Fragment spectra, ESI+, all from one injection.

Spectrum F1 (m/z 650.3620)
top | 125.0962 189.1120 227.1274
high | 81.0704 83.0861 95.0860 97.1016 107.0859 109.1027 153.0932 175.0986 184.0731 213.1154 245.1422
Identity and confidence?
Fragments with one fitting formula: 125.0962 C8H13O+, 107.0859 C8H11+, 97.1016 C7H13+, 95.0860 C7H11+, 83.0861 C6H11+, 81.0704 C6H9+. It comes off at 268 s.

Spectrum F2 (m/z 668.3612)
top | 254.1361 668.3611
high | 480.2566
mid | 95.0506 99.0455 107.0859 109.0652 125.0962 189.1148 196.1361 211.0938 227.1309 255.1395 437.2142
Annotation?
C32H55NNaO12+; most likely C32H55NO12 as [M+Na]+. No structure assigned. Another ion of the same compound would help confirm this. Confidence 0.90. It comes off at 270 s.
Peak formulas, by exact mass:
668.3611 precursor
480.2566 C23H39NNaO8+
437.2142 C21H34NaO8+
254.1361 C11H21NNaO4+
227.1309 C15H17NO+•
211.0938 C9H16NaO4+
189.1148 C12H15NO+•
125.0962 C8H13O+
109.0652 C7H9O+
107.0859 C8H11+

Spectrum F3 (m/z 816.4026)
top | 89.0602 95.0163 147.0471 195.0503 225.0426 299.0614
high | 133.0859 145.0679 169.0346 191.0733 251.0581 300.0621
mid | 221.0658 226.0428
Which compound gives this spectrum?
Fragments with one fitting formula: 133.0859 C6H13O3+, 89.0602 C4H9O2+. Possible markers: 133.0859 (polyethylene glycol unit), 89.0602 (polyethylene glycol unit). It comes off at 279 s.

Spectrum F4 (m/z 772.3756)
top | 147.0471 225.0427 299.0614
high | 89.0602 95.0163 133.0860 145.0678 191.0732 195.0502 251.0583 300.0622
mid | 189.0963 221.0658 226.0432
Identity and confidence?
Fragments with one fitting formula: 133.0860 C6H13O3+, 89.0602 C4H9O2+. Possible markers: 133.0860 (polyethylene glycol unit), 89.0602 (polyethylene glycol unit). It comes off at 279 s.

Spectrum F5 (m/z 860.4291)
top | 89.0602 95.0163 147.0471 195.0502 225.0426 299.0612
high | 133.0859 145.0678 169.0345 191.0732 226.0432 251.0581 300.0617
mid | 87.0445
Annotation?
Best ion formula, uncertain: C41H59N9NaO10+. The call may need more than this one scan. Confidence 0.58. It comes off at 279 s.
Peak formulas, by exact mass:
195.0502 C6H11O7+
169.0345 C4H9O7+
87.0445 C4H7O2+
Candidates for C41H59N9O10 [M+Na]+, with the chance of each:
CCC(C)C(NC(=O)C1CCCN1C(=O)CNC(=O)C1CCCN1C(=O)C(Cc1ccccc1)NC(=O)C1CCCN1)C(=O)N1CCCC1C(=O)NC(CC(N)=O)C(=O)O 0.12
CC(C)CC(NC(=O)C1CCCN1C(=O)CNC(=O)C1CCCN1C(=O)C(Cc1ccccc1)NC(=O)C1CCCN1)C(=O)N1CCCC1C(=O)NC(CC(N)=O)C(=O)O (in silico) 0.05
something else 0.83

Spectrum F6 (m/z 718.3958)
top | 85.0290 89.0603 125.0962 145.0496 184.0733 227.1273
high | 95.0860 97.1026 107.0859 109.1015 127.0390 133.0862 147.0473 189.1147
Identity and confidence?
Fragments with one fitting formula: 133.0862 C6H13O3+, 127.0390 C6H7O3+, 125.0962 C8H13O+, 109.1015 C8H13+, 107.0859 C8H11+, 95.0860 C7H11+, 89.0603 C4H9O2+, 85.0290 C4H5O2+. Possible markers: 133.0862 (polyethylene glycol unit), 89.0603 (polyethylene glycol unit). It comes off at 285 s.

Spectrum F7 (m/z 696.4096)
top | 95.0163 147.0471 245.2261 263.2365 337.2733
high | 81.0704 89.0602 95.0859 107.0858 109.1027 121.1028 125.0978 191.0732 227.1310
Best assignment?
Fragments with one fitting formula: 107.0858 C8H11+, 95.0859 C7H11+, 89.0602 C4H9O2+, 81.0704 C6H9+. Possible markers: 89.0602 (polyethylene glycol unit). It comes off at 300 s.

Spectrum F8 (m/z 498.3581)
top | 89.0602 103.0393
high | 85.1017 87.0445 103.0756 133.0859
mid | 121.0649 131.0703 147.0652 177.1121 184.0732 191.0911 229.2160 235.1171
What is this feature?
Fragments with one fitting formula: 133.0859 C6H13O3+, 131.0703 C6H11O3+, 121.0649 C8H9O+, 103.0756 C5H11O2+, 103.0393 C4H7O3+, 89.0602 C4H9O2+, 87.0445 C4H7O2+, 85.1017 C6H13+. Possible markers: 133.0859 (polyethylene glycol unit), 89.0602 (polyethylene glycol unit). It comes off at 317 s.

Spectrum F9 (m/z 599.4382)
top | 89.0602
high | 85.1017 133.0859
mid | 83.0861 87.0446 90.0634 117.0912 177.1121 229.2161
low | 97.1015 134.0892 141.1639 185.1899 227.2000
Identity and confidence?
[M+H]+ of C30H62O11; a weak lead is CCCCCCCCCCOCCOCCOCCOCCOCCOCCOCCOCCOCCOCCO or something close to it. Likely class: Organooxygen compounds. This scan alone may not settle the call. Confidence 0.50. It comes off at 319 s.
Peak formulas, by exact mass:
229.2161 C14H29O2+
177.1121 C8H17O4+
133.0859 C6H13O3+
117.0912 C6H13O2+
89.0602 C4H9O2+
87.0446 C4H7O2+
85.1017 C6H13+
83.0861 C6H11+
Candidates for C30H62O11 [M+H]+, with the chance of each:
CCCCCCCCCCOCCOCCOCCOCCOCCOCCOCCOCCOCCOCCO 0.50
something else 0.50

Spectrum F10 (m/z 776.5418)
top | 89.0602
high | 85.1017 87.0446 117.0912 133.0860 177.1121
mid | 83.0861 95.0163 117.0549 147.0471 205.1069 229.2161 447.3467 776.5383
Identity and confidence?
Fragments with one fitting formula: 133.0860 C6H13O3+, 117.0912 C6H13O2+, 117.0549 C5H9O3+, 89.0602 C4H9O2+, 87.0446 C4H7O2+, 85.1017 C6H13+. Possible markers: 133.0860 (polyethylene glycol unit), 89.0602 (polyethylene glycol unit). It comes off at 323 s.

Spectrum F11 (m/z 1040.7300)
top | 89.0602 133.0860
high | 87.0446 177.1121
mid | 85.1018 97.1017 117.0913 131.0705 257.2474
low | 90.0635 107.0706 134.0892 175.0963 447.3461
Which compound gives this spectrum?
[M+NH4]+ of C50H102O20; a weak lead is CCCCCCCCCCCCOCCOCCOCCOCCOCCOCCOCCOCCOCCOCCOCCOCCOCCOCCOCCOCCOCCOCCOCCO or something close to it. Confidence 0.51. It comes off at 324 s.
Peak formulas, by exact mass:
257.2474 C16H33O2+
177.1121 C8H17O4+
133.0860 C6H13O3+
131.0705 C6H11O3+
117.0913 C6H13O2+
97.1017 C7H13+
89.0602 C4H9O2+
87.0446 C4H7O2+
85.1018 C6H13+
Candidates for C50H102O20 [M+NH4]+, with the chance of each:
CCCCCCCCCCCCOCCOCCOCCOCCOCCOCCOCCOCCOCCOCCOCCOCCOCCOCCOCCOCCOCCOCCOCCO 0.51
something else 0.49

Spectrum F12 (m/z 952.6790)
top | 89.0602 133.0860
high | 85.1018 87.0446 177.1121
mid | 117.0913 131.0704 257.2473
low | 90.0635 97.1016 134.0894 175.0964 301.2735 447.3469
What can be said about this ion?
[M+NH4]+ of C46H94O18; a weak lead is CCCCCCCCCCCCOCCOCCOCCOCCOCCOCCOCCOCCOCCOCCOCCOCCOCCOCCOCCOCCOCCO or something close to it. Likely class: Organooxygen compounds. Confidence 0.56. It comes off at 327 s.
Peak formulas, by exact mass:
257.2473 C16H33O2+
177.1121 C8H17O4+
133.0860 C6H13O3+
131.0704 C6H11O3+
117.0913 C6H13O2+
89.0602 C4H9O2+
87.0446 C4H7O2+
85.1018 C6H13+
Candidates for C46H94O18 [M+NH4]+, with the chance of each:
CCCCCCCCCCCCOCCOCCOCCOCCOCCOCCOCCOCCOCCOCCOCCOCCOCCOCCOCCOCCOCCO 0.56
something else 0.44

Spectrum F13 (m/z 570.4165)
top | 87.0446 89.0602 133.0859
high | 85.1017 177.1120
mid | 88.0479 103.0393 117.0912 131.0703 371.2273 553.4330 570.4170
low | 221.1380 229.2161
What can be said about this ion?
Fragments with one fitting formula: 133.0859 C6H13O3+, 117.0912 C6H13O2+, 103.0393 C4H7O3+, 89.0602 C4H9O2+, 87.0446 C4H7O2+, 85.1017 C6H13+. Possible markers: 133.0859 (polyethylene glycol unit), 89.0602 (polyethylene glycol unit). It comes off at 329 s.

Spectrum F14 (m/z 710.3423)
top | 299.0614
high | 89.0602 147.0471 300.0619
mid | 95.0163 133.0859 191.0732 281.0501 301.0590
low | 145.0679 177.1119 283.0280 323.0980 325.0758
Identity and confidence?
Likely siloxane background ion. Confidence 0.95. It comes off at 334 s.

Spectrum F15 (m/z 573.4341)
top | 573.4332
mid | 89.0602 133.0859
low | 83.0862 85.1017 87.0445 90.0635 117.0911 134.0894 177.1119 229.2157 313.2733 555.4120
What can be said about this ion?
C30H62NaO8+; most likely C30H62O8 as [M+Na]+. No structure assigned. Another ion of the same compound would help confirm this. Confidence 0.87. It comes off at 353 s.
Peak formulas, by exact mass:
573.4332 precursor
313.2733 C19H37O3+
229.2157 C14H29O2+
117.0911 C6H13O2+
87.0445 C4H7O2+
85.1017 C6H13+
83.0862 C6H11+

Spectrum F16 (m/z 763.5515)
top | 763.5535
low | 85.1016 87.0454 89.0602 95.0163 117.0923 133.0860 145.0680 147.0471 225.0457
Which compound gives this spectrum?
Best ion formula, uncertain: C39H80NaO12+. Another ion of the same compound would help confirm this. It comes off at 354 s.

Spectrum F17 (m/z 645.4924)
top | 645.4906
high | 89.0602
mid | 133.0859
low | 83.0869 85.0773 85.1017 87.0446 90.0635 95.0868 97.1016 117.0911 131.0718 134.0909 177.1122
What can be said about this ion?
C34H70NaO9+; most likely C34H70O9 as [M+Na]+. No structure assigned. Another ion of the same compound would help confirm this. Confidence 0.88. It comes off at 368 s.
Peak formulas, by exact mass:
645.4906 precursor
117.0911 C6H13O2+
97.1016 C7H13+
87.0446 C4H7O2+
85.1017 C6H13+

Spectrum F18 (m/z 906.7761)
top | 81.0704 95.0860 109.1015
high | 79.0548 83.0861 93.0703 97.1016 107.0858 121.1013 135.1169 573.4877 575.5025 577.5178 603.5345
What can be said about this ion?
Best ion formula, uncertain: C55H104NO8+. Confidence 0.54. It comes off at 395 s.
Peak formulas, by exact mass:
603.5345 C39H71O4+
577.5178 C37H69O4+
575.5025 C37H67O4+
573.4877 C37H65O4+
135.1169 C10H15+
121.1013 C9H13+
109.1015 C8H13+
107.0858 C8H11+
97.1016 C7H13+
95.0860 C7H11+
93.0703 C7H9+
83.0861 C6H11+
81.0704 C6H9+
79.0548 C6H7+

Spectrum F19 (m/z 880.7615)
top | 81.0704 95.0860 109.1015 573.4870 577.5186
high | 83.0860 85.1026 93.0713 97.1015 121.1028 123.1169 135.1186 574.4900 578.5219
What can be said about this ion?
C53H102NO8+; most likely C53H98O8 as [M+NH4]+. No structure assigned. Confidence 0.85. It comes off at 399 s.
Peak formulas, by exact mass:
577.5186 C37H69O4+
123.1169 C9H15+
109.1015 C8H13+
97.1015 C7H13+
95.0860 C7H11+
83.0860 C6H11+
81.0704 C6H9+

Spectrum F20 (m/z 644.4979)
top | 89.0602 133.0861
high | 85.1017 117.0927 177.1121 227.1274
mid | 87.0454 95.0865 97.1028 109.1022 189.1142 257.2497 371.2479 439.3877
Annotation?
Fragments with one fitting formula: 133.0861 C6H13O3+, 89.0602 C4H9O2+, 85.1017 C6H13+. Possible markers: 133.0861 (polyethylene glycol unit), 89.0602 (polyethylene glycol unit). It comes off at 401 s.

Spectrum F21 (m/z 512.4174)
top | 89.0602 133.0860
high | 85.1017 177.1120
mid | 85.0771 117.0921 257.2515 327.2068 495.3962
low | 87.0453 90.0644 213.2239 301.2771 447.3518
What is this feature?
Fragments with one fitting formula: 133.0860 C6H13O3+, 89.0602 C4H9O2+, 85.1017 C6H13+. Possible markers: 133.0860 (polyethylene glycol unit), 89.0602 (polyethylene glycol unit). It comes off at 408 s.

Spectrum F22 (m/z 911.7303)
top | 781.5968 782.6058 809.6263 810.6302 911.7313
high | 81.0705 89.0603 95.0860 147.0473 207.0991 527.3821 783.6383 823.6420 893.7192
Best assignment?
Best ion formula, uncertain: C55H100NaO8+. It comes off at 412 s.
Peak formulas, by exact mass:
911.7313 precursor
893.7192 C55H98NaO7+
823.6420 C50H88NaO7+
809.6263 C49H86NaO7+
782.6058 C47H83NaO7+•
781.5968 C47H82NaO7+
207.0991 C10H16NaO3+
95.0860 C7H11+
81.0705 C6H9+

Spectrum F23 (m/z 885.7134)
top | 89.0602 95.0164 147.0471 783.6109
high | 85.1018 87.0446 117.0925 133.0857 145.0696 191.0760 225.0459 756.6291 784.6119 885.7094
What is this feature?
Best ion formula, uncertain: C53H98NaO8+. Another ion of the same compound would help confirm this. It comes off at 415 s.

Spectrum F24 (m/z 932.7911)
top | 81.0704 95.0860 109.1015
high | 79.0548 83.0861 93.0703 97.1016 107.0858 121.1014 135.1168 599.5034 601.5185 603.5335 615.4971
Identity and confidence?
Best ion formula, uncertain: C57H106NO8+. Confidence 0.56. It comes off at 418 s.
Peak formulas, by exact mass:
615.4971 C39H67O5+
603.5335 C39H71O4+
601.5185 C39H69O4+
599.5034 C39H67O4+
135.1168 C10H15+
121.1014 C9H13+
109.1015 C8H13+
107.0858 C8H11+
97.1016 C7H13+
95.0860 C7H11+
93.0703 C7H9+
83.0861 C6H11+
81.0704 C6H9+
79.0548 C6H7+

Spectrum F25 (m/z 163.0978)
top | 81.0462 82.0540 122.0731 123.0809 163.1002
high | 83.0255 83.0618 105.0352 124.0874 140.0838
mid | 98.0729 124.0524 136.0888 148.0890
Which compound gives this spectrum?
Possibly a dimer of the ion at 82.0540. Fragments with one fitting formula: 124.0874 C6H10N3+, 123.0809 C8H11O+. It comes off at 438 s.

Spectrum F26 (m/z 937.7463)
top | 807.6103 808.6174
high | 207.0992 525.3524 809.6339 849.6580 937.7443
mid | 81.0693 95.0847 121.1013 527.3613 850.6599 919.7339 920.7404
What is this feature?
C57H102NaO8+; most likely C57H102O8 as [M+Na]+. No structure assigned. Confidence 0.86. It comes off at 439 s.
Peak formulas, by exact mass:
937.7443 precursor
919.7339 C57H100NaO7+
849.6580 C52H90NaO7+
808.6174 C49H85NaO7+•
807.6103 C49H84NaO7+
207.0992 C10H16NaO3+
121.1013 C9H13+
95.0847 C7H11+
81.0693 C6H9+

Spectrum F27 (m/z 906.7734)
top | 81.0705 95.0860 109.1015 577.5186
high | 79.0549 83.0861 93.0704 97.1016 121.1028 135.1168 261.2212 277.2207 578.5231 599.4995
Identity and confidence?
Best ion formula, uncertain: C55H104NO8+. It comes off at 449 s.
Peak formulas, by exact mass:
577.5186 C37H69O4+
261.2212 C18H29O+
135.1168 C10H15+
109.1015 C8H13+
97.1016 C7H13+
95.0860 C7H11+
93.0704 C7H9+
83.0861 C6H11+
81.0705 C6H9+
79.0549 C6H7+

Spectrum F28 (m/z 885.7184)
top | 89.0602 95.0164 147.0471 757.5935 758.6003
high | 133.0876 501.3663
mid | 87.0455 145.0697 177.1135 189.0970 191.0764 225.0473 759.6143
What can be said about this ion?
Best ion formula, uncertain: C53H98NaO8+. Another ion of the same compound would help confirm this. It comes off at 462 s.

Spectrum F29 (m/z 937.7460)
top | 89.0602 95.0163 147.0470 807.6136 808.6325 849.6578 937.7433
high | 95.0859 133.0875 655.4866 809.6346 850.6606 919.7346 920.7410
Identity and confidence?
The ion is C57H102NaO8+. This scan alone may not settle the call. It comes off at 463 s.

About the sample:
Listed for the study as a whole: Homo sapiens, environmental samples
MS platform: Orbitrap (Q-Exactive)
Study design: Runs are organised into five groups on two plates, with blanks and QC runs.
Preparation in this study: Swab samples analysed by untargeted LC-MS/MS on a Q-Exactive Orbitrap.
Material: swab
